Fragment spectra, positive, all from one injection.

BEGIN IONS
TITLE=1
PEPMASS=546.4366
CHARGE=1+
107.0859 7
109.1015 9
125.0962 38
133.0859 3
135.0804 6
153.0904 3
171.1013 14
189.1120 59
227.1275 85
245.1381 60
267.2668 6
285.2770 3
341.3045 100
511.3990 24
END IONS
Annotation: Fragments with one fitting formula: 135.0804 C9H11O+, 125.0962 C8H13O+, 109.1015 C8H13+, 107.0859 C8H11+. Retention 453 s.

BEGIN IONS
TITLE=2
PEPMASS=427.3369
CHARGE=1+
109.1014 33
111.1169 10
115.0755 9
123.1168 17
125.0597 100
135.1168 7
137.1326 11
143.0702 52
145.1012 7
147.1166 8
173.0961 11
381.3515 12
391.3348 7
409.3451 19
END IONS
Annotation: Fragments with one fitting formula: 147.1166 C11H15+, 145.1012 C11H13+, 143.0702 C7H11O3+, 137.1326 C10H17+, 135.1168 C10H15+, 125.0597 C7H9O2+, 123.1168 C9H15+, 115.0755 C6H11O2+, 111.1169 C8H15+, 109.1014 C8H13+. Retention 453 s.

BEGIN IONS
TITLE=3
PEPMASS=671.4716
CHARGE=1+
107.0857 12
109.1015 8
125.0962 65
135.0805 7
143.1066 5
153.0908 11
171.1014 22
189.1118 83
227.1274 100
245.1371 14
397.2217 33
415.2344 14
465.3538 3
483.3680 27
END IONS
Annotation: Fragments with one fitting formula: 143.1066 C8H15O2+, 135.0805 C9H11O+, 125.0962 C8H13O+, 109.1015 C8H13+, 107.0857 C8H11+. Retention 453 s.

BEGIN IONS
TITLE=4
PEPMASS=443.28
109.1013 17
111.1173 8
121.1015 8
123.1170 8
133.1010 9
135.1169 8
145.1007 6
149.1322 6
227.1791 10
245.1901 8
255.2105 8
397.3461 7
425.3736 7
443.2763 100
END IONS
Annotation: Fragments with one fitting formula: 149.1322 C11H17+, 145.1007 C11H13+, 135.1169 C10H15+, 133.1010 C10H13+, 123.1170 C9H15+, 111.1173 C8H15+, 109.1013 C8H13+. Retention 454 s.

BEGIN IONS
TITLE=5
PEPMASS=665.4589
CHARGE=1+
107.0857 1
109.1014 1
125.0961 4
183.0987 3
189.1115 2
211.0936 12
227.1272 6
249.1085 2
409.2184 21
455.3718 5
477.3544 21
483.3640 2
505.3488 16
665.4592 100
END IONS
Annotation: Fragments with one fitting formula: 125.0961 C8H13O+. Retention 456 s.

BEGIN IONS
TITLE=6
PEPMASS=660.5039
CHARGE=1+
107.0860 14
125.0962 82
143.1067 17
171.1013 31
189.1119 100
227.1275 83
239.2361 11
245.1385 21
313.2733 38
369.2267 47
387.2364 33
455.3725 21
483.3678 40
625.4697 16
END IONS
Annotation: Fragments with one fitting formula: 143.1067 C8H15O2+, 125.0962 C8H13O+, 107.0860 C8H11+. Retention 457 s.

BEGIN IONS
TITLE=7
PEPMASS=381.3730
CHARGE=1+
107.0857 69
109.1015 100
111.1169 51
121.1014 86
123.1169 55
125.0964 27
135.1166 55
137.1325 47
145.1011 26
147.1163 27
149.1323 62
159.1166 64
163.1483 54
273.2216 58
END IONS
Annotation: Fragments with one fitting formula: 163.1483 C12H19+, 159.1166 C12H15+, 149.1323 C11H17+, 147.1163 C11H15+, 145.1011 C11H13+, 137.1325 C10H17+, 135.1166 C10H15+, 125.0964 C8H13O+, 123.1169 C9H15+, 111.1169 C8H15+, 109.1015 C8H13+, 107.0857 C8H11+. Retention 457 s.

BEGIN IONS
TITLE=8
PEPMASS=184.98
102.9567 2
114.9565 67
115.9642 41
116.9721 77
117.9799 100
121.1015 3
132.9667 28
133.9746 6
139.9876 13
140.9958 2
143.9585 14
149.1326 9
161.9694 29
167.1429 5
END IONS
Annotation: Likely inorganic or metal-containing ion. Estimated probability 0.80. Retention 458 s.

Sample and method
Mass spectrometer: qExactive
Study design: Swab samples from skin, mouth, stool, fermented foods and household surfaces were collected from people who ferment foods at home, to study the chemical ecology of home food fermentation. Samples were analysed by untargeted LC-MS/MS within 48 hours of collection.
Run type: blank
Method: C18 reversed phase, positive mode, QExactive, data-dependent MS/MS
Dataset: Fermentation Festival Samples GNPS
Keywords: Fermentation
Accession: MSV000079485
